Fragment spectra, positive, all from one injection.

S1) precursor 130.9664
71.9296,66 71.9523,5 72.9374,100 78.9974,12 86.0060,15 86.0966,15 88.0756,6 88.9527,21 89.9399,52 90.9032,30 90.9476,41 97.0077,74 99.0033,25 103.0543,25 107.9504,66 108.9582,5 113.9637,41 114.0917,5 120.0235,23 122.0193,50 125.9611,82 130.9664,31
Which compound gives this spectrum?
Likely iron adduct ion: FeC2H5NO2+. (p = 0.97). RT 3.0 min.

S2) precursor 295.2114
59.0496,100(C3H7O+) 74.9692,3 81.0699,4 84.0813,4 102.0914,15 103.0754,20(C5H11O2+ loss of C9H20O4) 110.8643,3 123.1166,6(C9H15+ loss of C5H16O6) 127.9493,3 143.0942,4 193.1388,7 202.1081,4 216.1257,4 250.1527,4
Annotation?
Ion formula probably C14H31O6+. This scan alone may not settle the call. (p = 0.88). RT 3.1 min.

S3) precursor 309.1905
53.9839,3 59.0342,3 59.0495,7(C3H7O+) 72.0811,5 77.8961,4 87.0442,100(C4H7O2+) 89.0599,33(C4H9O2+) 97.0631,4 101.0597,48(C5H9O2+) 102.0918,5 113.0596,5(C6H9O2+ loss of C8H20O5) 209.8969,4
What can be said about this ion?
Ion formula probably C14H29O7+. Another ion of the same compound would help confirm this. (p = 0.68). RT 3.1 min.

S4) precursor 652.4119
70.0655,12 87.0443,14(C4H7O2+) 89.0598,100(C4H9O2+) 131.0702,2 133.0860,59(C6H13O3+) 177.1125,13(C8H17O4+)
Annotation?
Ion formula probably C28H62NO15+. Likely class: Organooxygen compounds. (p = 0.90). RT 3.1 min.

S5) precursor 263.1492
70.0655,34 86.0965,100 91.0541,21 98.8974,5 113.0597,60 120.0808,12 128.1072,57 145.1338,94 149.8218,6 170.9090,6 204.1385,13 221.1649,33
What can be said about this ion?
Fragments with one fitting formula: 145.1338 C7H17N2O+, 128.1072 C7H14NO+, 120.0808 C8H10N+, 113.0597 C6H9O2+, 86.0965 C5H12N+, 70.0655 C4H8N+. Commonly read as 86.0965 (leucine or isoleucine immonium), 70.0655 (proline immonium), though other structures fit. No confident formula. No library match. RT 3.1 min.

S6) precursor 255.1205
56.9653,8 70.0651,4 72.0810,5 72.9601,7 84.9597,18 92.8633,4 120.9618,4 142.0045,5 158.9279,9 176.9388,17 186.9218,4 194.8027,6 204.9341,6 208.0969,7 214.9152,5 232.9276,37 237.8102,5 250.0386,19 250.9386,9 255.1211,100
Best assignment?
Likely inorganic or metal-containing ion. This scan alone may not settle the call. (p = 0.78). RT 3.2 min.

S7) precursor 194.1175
58.0656,21(C3H8N+ loss of C8H8O2) 107.0493,4(C7H7O+ loss of C4H9NO) 135.0441,64(C8H7O2+ loss of C3H9N) 194.1176,100(precursor)
Which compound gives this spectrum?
[M]+ of C11H16NO2; best candidate, uncertain: (4-carboxyphenyl)methyl-trimethylazanium, C[N+](C)(C)Cc1ccc(C(=O)O)cc1. (p = 0.58). RT 3.2 min.
Chance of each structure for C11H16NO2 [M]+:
- (4-carboxyphenyl)methyl-trimethylazanium, C[N+](C)(C)Cc1ccc(C(=O)O)cc1 0.58
- (3-carboxyphenyl)methyl-trimethylazanium, C[N+](C)(C)Cc1cccc(C(=O)O)c1 0.06
- not listed 0.36

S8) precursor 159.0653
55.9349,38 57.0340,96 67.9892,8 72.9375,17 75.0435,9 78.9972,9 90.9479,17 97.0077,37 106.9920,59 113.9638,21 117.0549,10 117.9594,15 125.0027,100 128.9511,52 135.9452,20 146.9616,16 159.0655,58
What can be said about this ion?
Ion formula probably C7H11O4+. This scan alone may not settle the call. Some main peaks are unassigned, so the spectrum may be mixed. RT 3.2 min.

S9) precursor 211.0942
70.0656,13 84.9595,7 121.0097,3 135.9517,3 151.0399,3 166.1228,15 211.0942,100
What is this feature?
Fragments with one fitting formula: 70.0656 C4H8N+. Commonly read as 70.0656 (proline immonium), though other structures fit. No confident formula. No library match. RT 3.2 min.

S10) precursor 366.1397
60.0448,3 61.0288,3 70.0655,4(C4H8N+) 73.0285,3 84.0446,12(C4H6NO+) 85.0284,4(C4H5O2+) 91.0391,4 96.0444,3 126.0550,42(C6H8NO2+) 138.0550,100(C7H8NO2+) 144.0656,19(C6H10NO3+) 168.0656,37(C8H10NO3+ loss of C6H14O7) 186.0761,30(C8H12NO4+ loss of C6H12O6) 204.0865,36(C8H14NO5+ loss of C6H10O5) 243.8556,3 256.7779,2 366.1409,4(precursor)
Best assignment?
Tentatively Gal.beta.1-4GlcNAc, CC(=O)NC1C(O)OC(CO)C(OC2OC(CO)C(O)C(O)C2O)C1O or a related isomer (C14H25NO11, [M+H-H2O]+). Likely class: Organooxygen compounds. (p = 0.65). RT 3.2 min.
Chance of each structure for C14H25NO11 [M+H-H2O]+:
- Gal.beta.1-4GlcNAc, CC(=O)NC1C(O)OC(CO)C(OC2OC(CO)C(O)C(O)C2O)C1O 0.65
- Glycan Lacto-N-biose, CC(=O)NC1C(O)OC(CO)C(O)C1OC1OC(CO)C(O)C(O)C1O 0.06
- not listed 0.29

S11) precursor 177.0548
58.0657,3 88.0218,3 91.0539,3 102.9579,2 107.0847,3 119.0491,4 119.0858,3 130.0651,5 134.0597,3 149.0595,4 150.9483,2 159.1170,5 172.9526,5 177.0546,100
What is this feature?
Ion formula probably C10H9O3+. RT 3.2 min.

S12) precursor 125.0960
55.0184,6(C3H3O+ loss of C5H10) 55.0548,40(C4H7+ loss of C4H6O) 56.9653,7 67.0546,9(C5H7+ loss of C3H6O) 69.0339,4 69.0702,12(C5H9+ loss of C3H4O) 71.9521,4 79.0544,12(C6H7+ loss of C2H6O) 81.0700,23(C6H9+ loss of C2H4O) 83.0493,5(C5H7O+ loss of C3H6) 83.0857,5(C6H11+ loss of C2H2O) 84.0445,3 84.9598,100 97.1012,22(C7H13+ loss of CO) 102.9703,18 107.0856,11(C8H11+ loss of H2O) 120.9808,6 125.0963,54(precursor)
What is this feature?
Ion C8H13O+, likely [M+H]+ of C8H12O; structure open. (p = 0.75). RT 3.2 min.
Chance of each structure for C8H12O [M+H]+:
- 3,5-Dimethyl-2-cyclohexen-1-one, CC1=CC(=O)CC(C)C1 0.06
- 3,4-dimethylcyclohex-2-en-1-one, CC1=CC(=O)CCC1C 0.06
- 2,5-dimethylcyclohex-2-en-1-one, CC1=CCC(C)CC1=O 0.05
- not listed 0.83

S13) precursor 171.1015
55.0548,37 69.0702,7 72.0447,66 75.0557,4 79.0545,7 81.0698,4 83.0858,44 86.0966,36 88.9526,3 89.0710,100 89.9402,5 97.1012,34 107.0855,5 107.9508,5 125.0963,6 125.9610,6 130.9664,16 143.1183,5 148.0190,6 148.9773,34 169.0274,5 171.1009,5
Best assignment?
Losses from the precursor: C2H2O3 to 97.1012. Fragments with one fitting formula: 125.0963 C8H13O+, 107.0855 C8H11+, 97.1012 C7H13+, 83.0858 C6H11+, 79.0545 C6H7+, 69.0702 C5H9+, 55.0548 C4H7+. No confident formula. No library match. RT 3.2 min.

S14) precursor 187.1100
55.0547,4 59.9913,2 72.0811,100(C4H10N+ loss of C4H5NO3) 82.0653,11(C5H8N+ loss of C3H7NO3) 83.0857,4 88.0216,22 88.0394,5(C3H6NO2+ loss of C5H9NO) 96.0810,4(C6H10N+ loss of C2H5NO3) 98.0236,9(C4H4NO2+ loss of C4H11NO) 99.0913,4 111.0445,2 124.0756,5(C7H10NO+ loss of CH5NO2) 127.0867,39(C6H11N2O+ loss of C2H4O2) 128.0707,10(C6H10NO2+ loss of C2H5NO) 135.0361,2 142.0863,65(C7H12NO2+ loss of CH3NO) 145.9010,2 159.0800,2 164.8006,2 169.0977,8(C8H13N2O2+ loss of H2O) 187.1085,12(precursor)
Identity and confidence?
Ion C8H15N2O3+, likely [M+H]+ of C8H14N2O3; structure open. Likely class: Carboxylic acids and derivatives. (p = 0.86). RT 3.2 min.

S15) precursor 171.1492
55.0547,4(C4H7+ loss of C5H12N2O) 71.9292,2 72.0447,55(C3H6NO+ loss of C6H13N) 83.0857,14(C6H11+ loss of C3H8N2O) 86.0965,13(C5H12N+ loss of C4H7NO) 89.0710,82(C3H9N2O+ loss of C6H10) 89.9400,3 97.0074,5 107.9502,4 125.9615,5 130.9666,13 148.9772,36 150.0742,2 154.0687,11 171.1492,100(precursor)
Best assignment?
Ion C9H19N2O+, likely [M+H]+ of C9H18N2O; structure open. (p = 0.87). RT 3.3 min.
Chance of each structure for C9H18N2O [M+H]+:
- 3-Cyclohexyl-1,1-dimethylurea, CN(C)C(=O)NC1CCCCC1 0.49
- not listed 0.51

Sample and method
Species: Homo sapiens
Mass spectrometer: Q Exactive
Study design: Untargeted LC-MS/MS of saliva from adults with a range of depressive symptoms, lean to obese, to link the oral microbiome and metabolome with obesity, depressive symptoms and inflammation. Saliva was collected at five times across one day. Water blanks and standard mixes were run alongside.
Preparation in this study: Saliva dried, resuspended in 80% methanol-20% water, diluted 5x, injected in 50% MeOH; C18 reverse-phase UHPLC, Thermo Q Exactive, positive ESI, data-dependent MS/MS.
Run details: time: waking; material: saliva; extract: 80% methanol
Title: SEED - Saliva Dataset
MassIVE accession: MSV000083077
